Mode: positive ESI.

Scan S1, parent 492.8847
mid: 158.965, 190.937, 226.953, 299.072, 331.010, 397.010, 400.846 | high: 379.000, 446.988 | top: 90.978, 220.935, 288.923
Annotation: Likely inorganic or metal-containing ion. RT = 1.0 min

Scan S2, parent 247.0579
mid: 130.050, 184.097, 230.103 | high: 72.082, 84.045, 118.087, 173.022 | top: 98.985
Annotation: [M+H]+ of C6H15O8P; a weak lead is glycero-3-phospho-(1'-glycerol), O=P(O)(OCC(O)CO)OCC(O)CO or something close to it. RT = 1.1 min.
Annotated peaks: 98.985 H4O4P+ loss of C6H12O4 | 173.022 C3H10O6P+ loss of C3H6O2
Structure candidates for C6H15O8P [M+H]+, most likely first: glycero-3-phospho-(1'-glycerol), O=P(O)(OCC(O)CO)OCC(O)CO: 0.39 | bis(1,3-dihydroxypropan-2-yl) hydrogen phosphate, O=P(O)(OC(CO)CO)OC(CO)CO: 0.08 | O=P(O)(OCC(O)CO)OC(CO)CO: 0.05 | not listed: 0.48

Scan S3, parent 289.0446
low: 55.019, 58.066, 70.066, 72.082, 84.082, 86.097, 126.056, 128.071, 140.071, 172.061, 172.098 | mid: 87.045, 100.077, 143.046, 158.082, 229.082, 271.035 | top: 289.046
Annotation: Neutral losses: H2O to 271.035. Low-mass fragments fit 143.046 C5H7N2O3+, 126.056 C6H8NO2+, 87.045 C4H7O2+, 86.097 C5H12N+, 84.082 C5H10N+, 72.082 C4H10N+, 70.066 C4H8N+, 58.066 C3H8N+. Ranked ion formulas (unconfirmed): C7H10N6O5P+ (score 0.10, explains 69%). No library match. RT = 1.1 min

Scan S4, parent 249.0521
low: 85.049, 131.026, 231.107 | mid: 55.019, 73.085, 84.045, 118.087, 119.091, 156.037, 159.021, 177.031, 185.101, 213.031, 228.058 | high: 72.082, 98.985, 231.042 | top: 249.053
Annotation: Tentative composition C11H14KO4+. This ion alone may not settle the call. RT = 1.1 min

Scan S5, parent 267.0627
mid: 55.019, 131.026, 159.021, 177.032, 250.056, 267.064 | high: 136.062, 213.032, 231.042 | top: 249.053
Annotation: Tentative composition C9H16O7P+. RT = 1.8 min.
Annotated peaks: 55.019 C3H3O+ | 159.021 C6H8O3P+ loss of C3H8O4 | 177.032 C6H10O4P+ loss of C3H6O3 | 213.032 C9H10O4P+ loss of 3 H2O | 231.042 C9H12O5P+ loss of 2 H2O | 249.053 C9H14O6P+ loss of H2O | 267.064 C9H16O7P+ (precursor)
Structure candidates for C9H15O7P [M+H]+, most likely first: 3-[bis(2-carboxyethyl)phosphoryl]propanoic acid, O=C(O)CCP(=O)(CCC(=O)O)CCC(=O)O: 0.33 | not listed: 0.67

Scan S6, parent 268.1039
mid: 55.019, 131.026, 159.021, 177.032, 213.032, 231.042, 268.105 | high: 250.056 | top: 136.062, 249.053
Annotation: [M+H]+ of C10H13N5O4; a weak lead is Adenosine, Nc1ncnc2c1ncn2C1OC(CO)C(O)C1O or something close to it. Some main peaks are unassigned, so the spectrum may be mixed. RT = 1.8 min

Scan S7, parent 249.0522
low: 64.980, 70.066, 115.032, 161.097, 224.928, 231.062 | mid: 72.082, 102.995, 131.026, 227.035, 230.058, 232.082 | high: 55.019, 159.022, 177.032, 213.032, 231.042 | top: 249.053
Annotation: Neutral losses: H2O to 231.042, 2 H2O to 213.032, C6H10O4 to 102.995. No confident formula. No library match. RT = 1.8 min

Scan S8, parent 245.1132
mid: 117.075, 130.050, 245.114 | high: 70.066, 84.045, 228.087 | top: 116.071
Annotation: Tentatively gamma-Glutamylproline, NC(CCC(=O)N1CCCC1C(=O)O)C(=O)O (C10H16N2O5, [M+H]+). Likely class: Carboxylic acids and derivatives. RT = 1.8 min.
Annotated peaks: 70.066 C4H8N+ loss of C6H9NO5 | 84.045 C4H6NO+ loss of C6H11NO4 | 116.071 C5H10NO2+ loss of C5H7NO3 | 130.050 C5H8NO3+ loss of C5H9NO2 | 228.087 C10H14NO5+ loss of NH3 | 245.114 C10H17N2O5+ (precursor)
Structure candidates for C10H16N2O5 [M+H]+, most likely first: gamma-Glutamylproline, NC(CCC(=O)N1CCCC1C(=O)O)C(=O)O: 0.62 | Glu-Pro, NC(CCC(=O)O)C(=O)N1CCCC1C(=O)O: 0.04 | not listed: 0.34

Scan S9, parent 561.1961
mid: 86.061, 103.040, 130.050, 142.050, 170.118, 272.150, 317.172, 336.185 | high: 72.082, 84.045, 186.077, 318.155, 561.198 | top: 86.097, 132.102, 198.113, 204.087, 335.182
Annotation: Tentative composition C20H37N2O14S+. RT = 3.0 min.
Annotated peaks: 72.082 C4H10N+ | 84.045 C4H6NO+ | 86.061 C4H8NO+ | 86.097 C5H12N+ | 103.040 C4H7O3+ | 130.050 C5H8NO3+ | 132.102 C6H14NO2+ | 142.050 C6H8NO3+ | 170.118 C9H16NO2+ | 186.077 C8H12NO4+ | 198.113 C10H16NO3+ | 204.087 C8H14NO5+ | 272.150 C13H22NO5+ | 317.172 C14H25N2O6+ | 318.155 C18H24NO2S+ | 335.182 C18H27N2O2S+ | 561.198 C20H37N2O14S+ (precursor)

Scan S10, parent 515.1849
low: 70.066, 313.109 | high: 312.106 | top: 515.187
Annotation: Ion C20H32N2NaO12+, likely [M+Na]+ of C20H32N2O12; structure open. Likely class: Organooxygen compounds. This ion alone may not settle the call. RT = 3.0 min.
Annotated peaks: 70.066 C4H8N+ | 312.106 C12H19NNaO7+ | 515.187 C20H32N2NaO12+ (precursor)

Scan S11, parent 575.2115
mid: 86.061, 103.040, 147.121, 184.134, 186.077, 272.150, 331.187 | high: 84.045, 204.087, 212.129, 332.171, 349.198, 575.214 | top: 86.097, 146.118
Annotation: Low-mass fragments fit 103.040 C4H7O3+, 86.097 C5H12N+, 84.045 C4H6NO+. No confident formula. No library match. RT = 3.7 min

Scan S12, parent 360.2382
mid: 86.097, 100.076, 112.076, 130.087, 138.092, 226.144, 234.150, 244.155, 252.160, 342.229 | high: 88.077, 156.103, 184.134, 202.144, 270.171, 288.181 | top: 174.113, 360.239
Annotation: Ion C18H34NO6+, likely [M+H]+ of C18H33NO6; structure open. RT = 4.0 min.
Annotated peaks: 86.097 C5H12N+ | 88.077 C4H10NO+ | 100.076 C5H10NO+ | 112.076 C6H10NO+ | 130.087 C6H12NO2+ | 138.092 C8H12NO+ | 156.103 C8H14NO2+ | 174.113 C8H16NO3+ loss of C10H18O3 | 184.134 C10H18NO2+ loss of C8H16O4 | 202.144 C10H20NO3+ loss of C8H14O3 | 270.171 C14H24NO4+ loss of C4H10O2 | 342.229 C18H32NO5+ loss of H2O | 360.239 C18H34NO6+ (precursor)

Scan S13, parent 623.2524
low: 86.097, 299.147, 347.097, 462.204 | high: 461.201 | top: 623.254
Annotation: Ion C25H44NaO16+, likely [M+Na]+ of C25H44O16; structure open. RT = 5.0 min.
Annotated peaks: 347.097 C12H20NaO10+ | 461.201 C19H34NaO11+ loss of C6H10O5 | 623.254 C25H44NaO16+ (precursor)

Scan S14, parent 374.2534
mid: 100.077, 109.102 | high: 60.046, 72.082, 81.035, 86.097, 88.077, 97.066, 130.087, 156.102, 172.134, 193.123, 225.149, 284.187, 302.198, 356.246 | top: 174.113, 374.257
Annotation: Ion C19H36NO6+, likely [M+H]+ of C19H35NO6; structure open. RT = 5.4 min.
Annotated peaks: 60.046 C2H6NO+ | 72.082 C4H10N+ | 81.035 C5H5O+ | 86.097 C5H12N+ | 88.077 C4H10NO+ | 97.066 C6H9O+ | 100.077 C5H10NO+ | 109.102 C8H13+ | 130.087 C6H12NO2+ | 156.102 C8H14NO2+ | 172.134 C9H18NO2+ | 174.113 C8H16NO3+ | 193.123 C12H17O2+ loss of C7H19NO4 | 225.149 C13H21O3+ loss of C6H15NO3 | 284.187 C15H26NO4+ loss of C4H10O2 | 302.198 C15H28NO5+ loss of C4H8O | 356.246 C19H34NO5+ loss of H2O | 374.257 C19H36NO6+ (precursor)

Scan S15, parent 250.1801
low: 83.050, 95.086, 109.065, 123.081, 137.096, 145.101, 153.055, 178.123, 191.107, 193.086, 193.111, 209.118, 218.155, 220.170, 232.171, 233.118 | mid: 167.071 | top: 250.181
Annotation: Tentative composition C15H24NO2+. RT = 6.5 min.
Annotated peaks: 83.050 C5H7O+ loss of C10H17NO | 95.086 C7H11+ loss of C8H13NO2 | 109.065 C7H9O+ loss of C8H15NO | 145.101 C11H13+ loss of C4H11NO2 | 178.123 C11H16NO+ loss of C4H8O | 191.107 C12H15O2+ loss of C3H9N | 193.111 C11H15NO2+• | 218.155 C14H20NO+ loss of CH4O | 220.170 C14H22NO+ loss of CH2O | 232.171 C15H22NO+ loss of H2O | 250.181 C15H24NO2+ (precursor)

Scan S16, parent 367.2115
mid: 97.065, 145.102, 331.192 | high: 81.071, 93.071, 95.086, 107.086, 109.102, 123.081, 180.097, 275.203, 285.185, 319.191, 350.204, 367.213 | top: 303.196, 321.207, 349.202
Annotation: Ion C20H31O6+, likely [M+H]+ of C20H30O6; structure open. RT = 6.9 min.
Annotated peaks: 81.071 C6H9+ | 93.071 C7H9+ | 95.086 C7H11+ | 97.065 C6H9O+ | 107.086 C8H11+ | 109.102 C8H13+ | 145.102 C11H13+ | 275.203 C18H27O2+ loss of C2H4O4 | 321.207 C19H29O4+ loss of CH2O2 | 331.192 C20H27O4+ loss of 2 H2O | 367.213 C20H31O6+ (precursor)

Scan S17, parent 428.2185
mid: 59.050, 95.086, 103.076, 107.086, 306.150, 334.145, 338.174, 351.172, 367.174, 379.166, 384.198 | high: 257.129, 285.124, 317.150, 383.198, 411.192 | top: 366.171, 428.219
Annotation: Composition C23H30N3O5+; not identified further. RT = 7.1 min

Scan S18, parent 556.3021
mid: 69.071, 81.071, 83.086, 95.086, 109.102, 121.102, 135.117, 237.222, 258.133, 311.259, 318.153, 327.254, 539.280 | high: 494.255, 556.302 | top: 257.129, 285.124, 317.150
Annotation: Tentative composition C30H42N3O7+. Likely class: Carboxylic acids and derivatives. RT = 7.7 min.
Annotated peaks: 69.071 C5H9+ | 81.071 C6H9+ | 83.086 C6H11+ | 95.086 C7H11+ | 109.102 C8H13+ | 237.222 C16H29O+ | 285.124 C16H17N2O3+ | 317.150 C17H21N2O4+ | 327.254 C19H35O4+ | 494.255 C29H36NO6+ loss of CH6N2O | 539.280 C30H39N2O7+ loss of NH3 | 556.302 C30H42N3O7+ (precursor)
Structure candidates for C30H41N3O7 [M+H]+, most likely first: C=Cc1cccc2c1CN(C(=O)OC1CC(C(=O)OC)N(C(=O)C(NC(=O)OC(C)(C)C)C3CCCCC3)C1)C2: 0.38 | C=CCCCCOC(=O)NC(C(=O)N1CC(OC(=O)N2Cc3cccc(C=C)c3C2)CC1C(=O)OC)C(C)(C)C: 0.03 | not listed: 0.59

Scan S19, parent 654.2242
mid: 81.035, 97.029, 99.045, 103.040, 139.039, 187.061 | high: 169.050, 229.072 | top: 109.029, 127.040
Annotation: Ion C26H40NO18+, likely [M+NH4]+ of C26H36O18; structure open. Likely class: Organooxygen compounds. RT = 7.9 min.
Annotated peaks: 81.035 C5H5O+ | 97.029 C5H5O2+ | 99.045 C5H7O2+ | 103.040 C4H7O3+ | 109.029 C6H5O2+ | 127.040 C6H7O3+ | 139.039 C7H7O3+ | 169.050 C8H9O4+ | 187.061 C8H11O5+ | 229.072 C10H13O6+
Structure candidates for C26H36O18 [M+NH4]+, most likely first: CC(=O)OCC1OC(OC2(COC(C)=O)OC(CO)C(OC(C)=O)C2OC(C)=O)C(OC(C)=O)C(OC(C)=O)C1OC(C)=O: 0.06 | CC(=O)OCC1OC(OC2C(OC(C)=O)OC(COC(C)=O)C(OC(C)=O)C2OC(C)=O)C(O)C(OC(C)=O)C1OC(C)=O: 0.05 | CC(=O)OCC1OC(OC2C(COC(C)=O)OC(OC(C)=O)C(OC(C)=O)C2OC(C)=O)C(OC(C)=O)C(OC(C)=O)C1O: 0.04 | CC(=O)OCC1OC(OC(C)=O)C(O)C(OC(C)=O)C1OC1OC(COC(C)=O)C(OC(C)=O)C(OC(C)=O)C1OC(C)=O: 0.03 | not listed: 0.82

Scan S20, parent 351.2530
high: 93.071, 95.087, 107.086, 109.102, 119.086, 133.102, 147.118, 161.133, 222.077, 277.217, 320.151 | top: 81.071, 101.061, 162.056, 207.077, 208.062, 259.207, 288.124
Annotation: Ion C21H35O4+, likely [M+H]+ of C21H34O4; structure open. RT = 8.0 min.
Annotated peaks: 81.071 C6H9+ | 93.071 C7H9+ | 95.087 C7H11+ | 101.061 C5H9O2+ | 107.086 C8H11+ | 109.102 C8H13+ | 119.086 C9H11+ | 147.118 C11H15+ | 161.133 C12H17+ loss of C9H18O4 | 259.207 C18H27O+ loss of C3H8O3 | 277.217 C18H29O2+ loss of C3H6O2

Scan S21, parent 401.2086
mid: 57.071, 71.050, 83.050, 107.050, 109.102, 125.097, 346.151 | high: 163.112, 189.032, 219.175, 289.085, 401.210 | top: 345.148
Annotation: Neutral losses: C4H8 to 345.148. Low-mass fragments fit 107.050 C7H7O+, 83.050 C5H7O+. Ranked ion formulas (unconfirmed): C20H34O6P+ (score 0.37, explains 85%). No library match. RT = 8.0 min

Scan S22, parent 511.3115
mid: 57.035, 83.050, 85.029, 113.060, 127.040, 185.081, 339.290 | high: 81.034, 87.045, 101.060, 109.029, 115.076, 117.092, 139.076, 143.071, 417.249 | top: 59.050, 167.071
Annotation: Tentative composition C24H47O11+. RT = 8.2 min.
Annotated peaks: 57.035 C3H5O+ | 59.050 C3H7O+ | 81.034 C5H5O+ | 83.050 C5H7O+ | 85.029 C4H5O2+ | 87.045 C4H7O2+ | 101.060 C5H9O2+ | 109.029 C6H5O2+ | 113.060 C6H9O2+ | 115.076 C6H11O2+ | 117.092 C6H13O2+ | 127.040 C6H7O3+ | 139.076 C8H11O2+ | 143.071 C7H11O3+ | 167.071 C9H11O3+ | 185.081 C9H13O4+

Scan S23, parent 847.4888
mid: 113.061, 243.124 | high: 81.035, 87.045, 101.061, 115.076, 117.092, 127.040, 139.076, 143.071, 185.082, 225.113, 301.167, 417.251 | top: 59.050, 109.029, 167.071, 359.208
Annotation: Low-mass fragments fit 143.071 C7H11O3+, 127.040 C6H7O3+, 117.092 C6H13O2+, 115.076 C6H11O2+, 113.061 C6H9O2+, 109.029 C6H5O2+, 101.061 C5H9O2+, 87.045 C4H7O2+, 81.035 C5H5O+. No confident formula. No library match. RT = 8.5 min

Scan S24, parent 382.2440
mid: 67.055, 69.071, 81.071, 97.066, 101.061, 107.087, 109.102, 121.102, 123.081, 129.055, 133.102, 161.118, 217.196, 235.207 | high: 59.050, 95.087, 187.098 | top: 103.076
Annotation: Low-mass fragments fit 161.118 C8H17O3+, 129.055 C6H9O3+, 109.102 C8H13+, 107.087 C8H11+, 103.076 C5H11O2+, 101.061 C5H9O2+, 97.066 C6H9O+, 95.087 C7H11+, 81.071 C6H9+. No confident formula. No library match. RT = 8.6 min

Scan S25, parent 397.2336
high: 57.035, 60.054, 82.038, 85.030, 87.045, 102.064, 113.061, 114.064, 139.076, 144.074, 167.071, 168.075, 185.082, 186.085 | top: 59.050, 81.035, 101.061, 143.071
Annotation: Low-mass fragments fit 143.071 C7H11O3+, 113.061 C6H9O2+, 101.061 C5H9O2+, 87.045 C4H7O2+, 85.030 C4H5O2+, 81.035 C5H5O+. No confident formula. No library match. RT = 8.6 min

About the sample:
Source given for the study: environmental samples
Run details: extract: PPL solid-phase extraction; method: laboratory 12; material: algae extract
Dataset: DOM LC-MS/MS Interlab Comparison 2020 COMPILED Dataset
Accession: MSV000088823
